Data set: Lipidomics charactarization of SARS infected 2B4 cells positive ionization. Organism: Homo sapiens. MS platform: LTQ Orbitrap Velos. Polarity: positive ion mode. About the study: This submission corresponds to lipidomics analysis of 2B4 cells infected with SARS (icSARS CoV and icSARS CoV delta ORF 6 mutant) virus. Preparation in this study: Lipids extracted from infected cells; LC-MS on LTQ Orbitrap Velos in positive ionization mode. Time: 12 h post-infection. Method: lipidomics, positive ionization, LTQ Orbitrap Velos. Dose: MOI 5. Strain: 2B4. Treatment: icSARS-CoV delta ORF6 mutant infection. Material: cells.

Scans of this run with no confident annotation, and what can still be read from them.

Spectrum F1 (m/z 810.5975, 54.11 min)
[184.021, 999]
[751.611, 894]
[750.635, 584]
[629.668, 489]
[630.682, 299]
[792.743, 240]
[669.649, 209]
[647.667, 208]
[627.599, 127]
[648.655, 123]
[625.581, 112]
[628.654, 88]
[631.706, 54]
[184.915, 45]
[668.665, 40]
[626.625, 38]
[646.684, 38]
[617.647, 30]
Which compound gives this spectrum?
Ion formula probably C46H85NO8P+. Some main peaks are unassigned, so the spectrum may be mixed.

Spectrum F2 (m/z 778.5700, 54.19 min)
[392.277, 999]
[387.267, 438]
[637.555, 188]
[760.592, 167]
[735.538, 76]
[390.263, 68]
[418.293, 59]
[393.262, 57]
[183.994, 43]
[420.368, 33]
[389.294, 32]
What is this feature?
Ion formula probably C45H81NO7P+. This scan alone may not settle the call.

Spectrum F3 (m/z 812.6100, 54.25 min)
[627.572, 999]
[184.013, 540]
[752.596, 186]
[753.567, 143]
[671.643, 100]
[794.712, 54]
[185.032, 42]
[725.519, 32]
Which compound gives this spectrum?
A weak lead: PC 38:3, C46H86NO8P, [M+H]+. This scan alone may not settle the call.
Peak formulas, by exact mass: 627.572 C42H75O3+ | 752.596 C44H83NO6P+ loss of C2H4O2 | 753.567 C43H80NO7P+•
